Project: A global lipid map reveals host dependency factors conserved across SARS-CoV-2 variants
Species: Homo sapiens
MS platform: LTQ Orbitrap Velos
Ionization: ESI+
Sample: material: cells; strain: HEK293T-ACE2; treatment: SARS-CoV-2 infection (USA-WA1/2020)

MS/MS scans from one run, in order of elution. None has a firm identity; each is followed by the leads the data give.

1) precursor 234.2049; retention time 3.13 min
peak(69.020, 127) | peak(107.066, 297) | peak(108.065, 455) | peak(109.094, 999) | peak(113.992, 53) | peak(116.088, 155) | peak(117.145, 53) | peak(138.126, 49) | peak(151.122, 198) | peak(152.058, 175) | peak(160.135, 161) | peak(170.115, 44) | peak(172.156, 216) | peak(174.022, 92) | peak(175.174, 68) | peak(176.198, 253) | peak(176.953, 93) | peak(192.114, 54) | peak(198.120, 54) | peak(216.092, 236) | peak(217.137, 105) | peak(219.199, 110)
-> Small ions: 172.156 C7H18N5+, 108.065 C3H10NO3+.

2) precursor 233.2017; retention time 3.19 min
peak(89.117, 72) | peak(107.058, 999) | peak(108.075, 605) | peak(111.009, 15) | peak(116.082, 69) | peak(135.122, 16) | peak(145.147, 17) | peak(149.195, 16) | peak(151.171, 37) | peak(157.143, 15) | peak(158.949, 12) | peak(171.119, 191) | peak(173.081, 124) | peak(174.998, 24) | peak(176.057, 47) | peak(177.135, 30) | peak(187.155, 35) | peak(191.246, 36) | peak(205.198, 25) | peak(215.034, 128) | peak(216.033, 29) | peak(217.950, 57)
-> No confident match or formula.

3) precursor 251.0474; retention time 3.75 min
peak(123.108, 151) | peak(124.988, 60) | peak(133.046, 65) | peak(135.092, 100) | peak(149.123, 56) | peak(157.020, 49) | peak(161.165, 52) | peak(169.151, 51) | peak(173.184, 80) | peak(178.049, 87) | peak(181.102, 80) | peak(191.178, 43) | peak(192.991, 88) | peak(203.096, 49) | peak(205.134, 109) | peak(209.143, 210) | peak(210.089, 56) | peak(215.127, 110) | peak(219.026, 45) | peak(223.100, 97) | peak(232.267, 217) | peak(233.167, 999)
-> Not annotated.
